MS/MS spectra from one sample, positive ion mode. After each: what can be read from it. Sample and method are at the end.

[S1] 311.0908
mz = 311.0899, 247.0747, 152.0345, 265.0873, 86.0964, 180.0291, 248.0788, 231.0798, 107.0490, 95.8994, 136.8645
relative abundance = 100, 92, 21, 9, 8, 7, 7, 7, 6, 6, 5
C18H15O5+; most likely C18H14O5 as [M+H]+. No structure assigned. A better scan would help confirm this. Estimated probability 0.82. Eluted at 3.2 min.
Peak assignments: 311.0899: C18H15O5+ precursor | 247.0747: C17H11O2+ (loss of CH2O2 + H2O) | 231.0798: C17H11O+ (loss of CH4O4) | 107.0490: C7H7O+

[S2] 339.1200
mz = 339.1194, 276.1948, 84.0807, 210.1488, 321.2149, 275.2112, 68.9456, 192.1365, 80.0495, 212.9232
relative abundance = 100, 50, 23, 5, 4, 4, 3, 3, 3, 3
By mass alone: 84.0807 C5H10N+, 80.0495 C5H6N+. Eluted at 3.3 min.

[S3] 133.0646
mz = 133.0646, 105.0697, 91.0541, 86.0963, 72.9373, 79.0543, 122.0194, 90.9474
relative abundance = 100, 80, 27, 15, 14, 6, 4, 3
Losses from the precursor: CO to 105.0697, C2H2O to 91.0541. By mass alone: 105.0697 C8H9+, 91.0541 C7H7+, 86.0963 C5H12N+, 79.0543 C6H7+. Eluted at 3.2 min.

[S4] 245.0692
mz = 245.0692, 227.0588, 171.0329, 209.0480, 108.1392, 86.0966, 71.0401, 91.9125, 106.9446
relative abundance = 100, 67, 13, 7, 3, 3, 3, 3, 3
Reads as metal adduct ion. Estimated probability 0.92. Eluted at 3.2 min.

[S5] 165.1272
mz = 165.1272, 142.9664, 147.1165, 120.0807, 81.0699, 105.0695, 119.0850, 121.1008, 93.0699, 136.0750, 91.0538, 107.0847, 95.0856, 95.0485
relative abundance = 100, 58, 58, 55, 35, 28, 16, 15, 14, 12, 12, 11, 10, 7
Losses from the precursor: H2O to 147.1165, C2H6O to 119.0850. By mass alone: 147.1165 C11H15+, 121.1008 C9H13+, 120.0807 C8H10N+, 119.0850 C9H11+, 107.0847 C8H11+, 105.0695 C8H9+, 95.0856 C7H11+, 93.0699 C7H9+, 91.0538 C7H7+, 81.0699 C6H9+. Eluted at 3.1 min.

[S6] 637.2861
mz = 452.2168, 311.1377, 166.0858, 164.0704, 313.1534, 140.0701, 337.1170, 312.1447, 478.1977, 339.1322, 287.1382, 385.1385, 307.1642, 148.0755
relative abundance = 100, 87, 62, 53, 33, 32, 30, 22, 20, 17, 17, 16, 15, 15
Tentative composition C33H41N4O9+. A better scan would help confirm this. Estimated probability 0.69. Eluted at 3.1 min.
Peak assignments: 478.1977: C26H28N3O6+ (loss of C7H13NO3) | 452.2168: C25H30N3O5+ (loss of C8H11NO4) | 385.1385: C20H21N2O6+ | 339.1322: C19H19N2O4+ | 337.1170: C19H17N2O4+ | 313.1534: C18H21N2O3+ | 312.1447: C15H22NO6+ | 311.1377: C18H19N2O3+ | 307.1642: C16H23N2O4+ | 287.1382: C16H19N2O3+ | 166.0858: C9H12NO2+ | 164.0704: C9H10NO2+ | 148.0755: C9H10NO+ | 140.0701: C7H10NO2+

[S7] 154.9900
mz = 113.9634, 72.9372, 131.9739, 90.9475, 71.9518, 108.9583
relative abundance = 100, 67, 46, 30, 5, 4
Reads as inorganic or metal-containing ion. Estimated probability 0.80. Eluted at 3.1 min.

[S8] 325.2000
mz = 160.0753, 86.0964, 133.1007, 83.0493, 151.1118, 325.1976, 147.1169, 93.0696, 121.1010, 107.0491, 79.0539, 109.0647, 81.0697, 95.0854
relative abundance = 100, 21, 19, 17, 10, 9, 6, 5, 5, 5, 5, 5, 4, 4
Ranked ion formulas (unconfirmed): C19H25N4O+ (score 0.13, explains 91%). By mass alone: 151.1118 C10H15O+, 147.1169 C11H15+, 133.1007 C10H13+, 121.1010 C9H13+, 107.0491 C7H7O+, 93.0696 C7H9+, 86.0964 C5H12N+, 83.0493 C5H7O+. Eluted at 3.3 min.

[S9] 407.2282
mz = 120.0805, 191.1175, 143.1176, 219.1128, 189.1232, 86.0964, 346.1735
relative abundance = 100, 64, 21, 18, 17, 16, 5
C20H31N4O5+; most likely C20H30N4O5 as [M+H]+. No structure assigned. Class: Polypeptides. Estimated probability 1.00. Eluted at 3.1 min.
Structure candidates for C20H30N4O5 [M+H]+, most likely first: CCC(C)C(NC(=O)CNC(=O)C(Cc1ccccc1)NC(=O)C(C)N)C(=O)O (in silico) 0.10 | CC(C)CC(NC(=O)CNC(=O)C(Cc1ccccc1)NC(=O)C(C)N)C(=O)O (in silico) 0.03 | none of these 0.87
Peak assignments: 219.1128: C12H15N2O2+ (loss of C8H16N2O3) | 191.1175: C11H15N2O+ | 189.1232: C8H17N2O3+ | 143.1176: C7H15N2O+ | 120.0805: C8H10N+ | 86.0964: C5H12N+

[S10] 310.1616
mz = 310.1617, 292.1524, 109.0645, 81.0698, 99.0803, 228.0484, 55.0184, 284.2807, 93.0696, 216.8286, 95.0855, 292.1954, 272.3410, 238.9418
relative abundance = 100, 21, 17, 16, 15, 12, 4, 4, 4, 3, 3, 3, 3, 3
C14H25NNaO5+; most likely C14H25NO5 as [M+Na]+. No structure assigned. Another ion of the same compound would help confirm this. Estimated probability 0.90. Eluted at 3.1 min.
Peak assignments: 310.1617: C14H25NNaO5+ precursor | 292.1524: C14H23NNaO4+ (loss of H2O) | 109.0645: C7H9O+ | 99.0803: C6H11O+ | 95.0855: C7H11+ | 93.0696: C7H9+ | 81.0698: C6H9+ | 55.0184: C3H3O+

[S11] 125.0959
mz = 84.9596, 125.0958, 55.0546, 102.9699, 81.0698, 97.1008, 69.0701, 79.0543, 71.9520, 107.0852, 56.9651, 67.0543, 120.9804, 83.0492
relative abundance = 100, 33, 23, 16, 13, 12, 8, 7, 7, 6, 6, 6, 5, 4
C8H13O+; most likely C8H12O as [M+H]+. No structure assigned. Some main peaks are unassigned, so the spectrum may be mixed. Eluted at 3.2 min.

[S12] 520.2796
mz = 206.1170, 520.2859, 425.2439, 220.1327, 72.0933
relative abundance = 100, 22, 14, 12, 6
Tentative composition C30H38N3O5+. Estimated probability 0.86. Eluted at 3.1 min.
Peak assignments: 520.2859: C30H38N3O5+ precursor | 425.2439: C25H33N2O4+ (loss of C5H5NO) | 220.1327: C13H18NO2+ | 206.1170: C12H16NO2+

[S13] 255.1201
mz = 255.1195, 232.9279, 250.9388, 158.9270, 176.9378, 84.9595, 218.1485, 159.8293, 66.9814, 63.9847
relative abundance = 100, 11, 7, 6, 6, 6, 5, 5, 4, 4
Reads as inorganic or metal-containing ion. A better scan would help confirm this. Estimated probability 0.78. Eluted at 3.2 min.

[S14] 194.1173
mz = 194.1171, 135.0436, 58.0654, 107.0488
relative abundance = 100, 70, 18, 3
C11H16NO2+; most likely C11H16NO2 as [M]+. No structure assigned. Estimated probability 0.88. Eluted at 3.1 min.
Structure candidates for C11H16NO2 [M]+, most likely first: (4-carboxyphenyl)methyl-trimethylazanium, C[N+](C)(C)Cc1ccc(C(=O)O)cc1 0.50 | (3-carboxyphenyl)methyl-trimethylazanium, C[N+](C)(C)Cc1cccc(C(=O)O)c1 0.06 | none of these 0.44
Peak assignments: 194.1171: C11H16NO2+ precursor | 135.0436: C8H7O2+ (loss of C3H9N) | 107.0488: C7H7O+ (loss of C4H9NO) | 58.0654: C3H8N+ (loss of C8H8O2)

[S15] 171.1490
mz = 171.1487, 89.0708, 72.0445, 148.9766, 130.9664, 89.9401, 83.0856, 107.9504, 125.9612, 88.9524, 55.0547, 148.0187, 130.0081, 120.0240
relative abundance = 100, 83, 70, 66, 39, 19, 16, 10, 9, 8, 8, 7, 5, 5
Tentatively 3-Cyclohexyl-1,1-dimethylurea, CN(C)C(=O)NC1CCCCC1 (C9H18N2O, [M+H]+). Estimated probability 0.60. Eluted at 3.1 min.
Structure candidates for C9H18N2O [M+H]+, most likely first: 3-Cyclohexyl-1,1-dimethylurea, CN(C)C(=O)NC1CCCCC1 0.60 | none of these 0.40
Peak assignments: 171.1487: C9H19N2O+ precursor | 89.0708: C3H9N2O+ (loss of C6H10) | 83.0856: C6H11+ (loss of C3H8N2O) | 72.0445: C3H6NO+ (loss of C6H13N) | 55.0547: C4H7+ (loss of C5H12N2O)

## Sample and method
Species: Mus musculus
Mass spectrometer: Q Exactive
Preparation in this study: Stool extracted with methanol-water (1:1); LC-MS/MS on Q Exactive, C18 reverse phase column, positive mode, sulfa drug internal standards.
Strain: C57BL/6N
Sleep: ad libitum
Latitude and longitude as deposited: 42.06 N, 87.67 W
Extract: methanol-water (1:1)
Method: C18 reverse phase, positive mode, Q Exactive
Material: stool
Time: necropsy
Treatment: MV
Data set: ONR Primary - Stool
Repository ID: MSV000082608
